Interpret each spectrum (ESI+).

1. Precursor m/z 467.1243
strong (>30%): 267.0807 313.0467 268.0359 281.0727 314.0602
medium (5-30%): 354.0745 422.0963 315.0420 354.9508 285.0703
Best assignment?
Tentative formulas, best first: C19H23N4O8S+ 0.14. Elutes at 187 s.

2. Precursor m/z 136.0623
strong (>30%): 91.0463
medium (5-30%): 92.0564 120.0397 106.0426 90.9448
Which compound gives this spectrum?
Best ion formula, uncertain: C5H6N5+. Some main peaks are unassigned, so the spectrum may be mixed. Elutes at 189 s.

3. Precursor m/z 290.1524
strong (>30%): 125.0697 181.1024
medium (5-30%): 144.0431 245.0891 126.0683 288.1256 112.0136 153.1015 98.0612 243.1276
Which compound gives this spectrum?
Tentative formulas, best first: C15H20N3O3+ 0.21. Elutes at 212 s.

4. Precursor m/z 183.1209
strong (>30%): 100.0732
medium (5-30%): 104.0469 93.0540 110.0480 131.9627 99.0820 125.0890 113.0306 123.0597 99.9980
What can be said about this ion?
Small ions: 93.0540 C3H9O3+. Elutes at 231 s.

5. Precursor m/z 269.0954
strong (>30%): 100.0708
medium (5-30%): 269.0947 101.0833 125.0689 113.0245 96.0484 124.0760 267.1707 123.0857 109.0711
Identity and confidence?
Small ions: 113.0245 C5H5O3+. Elutes at 234 s.

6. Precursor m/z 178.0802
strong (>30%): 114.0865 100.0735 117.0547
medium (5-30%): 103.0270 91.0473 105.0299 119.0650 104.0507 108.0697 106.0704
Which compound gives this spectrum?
No annotation. Elutes at 242 s.

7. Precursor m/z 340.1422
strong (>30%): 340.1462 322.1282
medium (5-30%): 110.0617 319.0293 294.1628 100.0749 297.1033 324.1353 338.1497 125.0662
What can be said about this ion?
Precursor loses H2O to 322.1282. Small ions: 110.0617 C6H8NO+. Elutes at 245 s.

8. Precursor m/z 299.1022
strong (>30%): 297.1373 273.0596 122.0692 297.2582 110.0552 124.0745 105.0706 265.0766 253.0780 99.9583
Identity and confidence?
Best ion formula, uncertain: C14H16N2NaO4+. This ion alone may not settle the call. Some main peaks are unassigned, so the spectrum may be mixed. Elutes at 263 s.

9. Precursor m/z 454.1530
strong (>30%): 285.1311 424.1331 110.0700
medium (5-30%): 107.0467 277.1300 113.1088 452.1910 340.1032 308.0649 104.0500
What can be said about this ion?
Small ions: 113.1088 C6H13N2+, 104.0500 C7H6N+. Elutes at 263 s.

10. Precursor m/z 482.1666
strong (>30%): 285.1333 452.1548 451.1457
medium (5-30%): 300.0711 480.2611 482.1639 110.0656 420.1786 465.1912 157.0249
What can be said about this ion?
Precursor loses CH2O to 452.1548. Elutes at 266 s.

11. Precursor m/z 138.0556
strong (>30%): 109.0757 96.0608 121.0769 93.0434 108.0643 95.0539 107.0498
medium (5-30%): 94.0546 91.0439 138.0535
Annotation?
The ion is C7H8NO2+. This scan alone may not settle the call. Some main peaks are unassigned, so the spectrum may be mixed. Elutes at 268 s.

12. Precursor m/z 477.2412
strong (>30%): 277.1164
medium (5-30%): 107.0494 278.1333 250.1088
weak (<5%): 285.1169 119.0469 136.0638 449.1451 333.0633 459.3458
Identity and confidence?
Best ion formula, uncertain: C28H33N2O5+. (p = 0.57). Elutes at 273 s.
Peak formulas, by exact mass: 277.1164: C14H17N2O4+ | 250.1088: C13H16NO4+ | 107.0494: C7H7O+

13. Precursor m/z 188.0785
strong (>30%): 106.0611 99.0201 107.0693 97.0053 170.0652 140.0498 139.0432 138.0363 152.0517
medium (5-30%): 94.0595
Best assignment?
Small ions: 107.0693 C4H11O3+. Elutes at 276 s.

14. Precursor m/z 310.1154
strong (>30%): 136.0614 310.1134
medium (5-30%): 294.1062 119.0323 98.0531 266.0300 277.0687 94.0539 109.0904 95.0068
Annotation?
Unassigned. Elutes at 281 s.

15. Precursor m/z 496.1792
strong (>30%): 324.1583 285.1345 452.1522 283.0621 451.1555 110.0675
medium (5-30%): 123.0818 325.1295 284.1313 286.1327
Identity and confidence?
Precursor loses CH3NO to 451.1555. Small ions: 123.0818 C8H11O+. Elutes at 282 s.

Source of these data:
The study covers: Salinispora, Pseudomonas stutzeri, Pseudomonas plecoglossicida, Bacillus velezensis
Mass spectrometer: micrOTOF-Q II
Preparation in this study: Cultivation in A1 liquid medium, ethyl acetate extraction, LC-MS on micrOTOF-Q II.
Medium: A1 liquid medium
Material: culture extract
Extract: ethyl acetate
Dataset: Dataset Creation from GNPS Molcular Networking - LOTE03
Tags: Marine, Bacteria
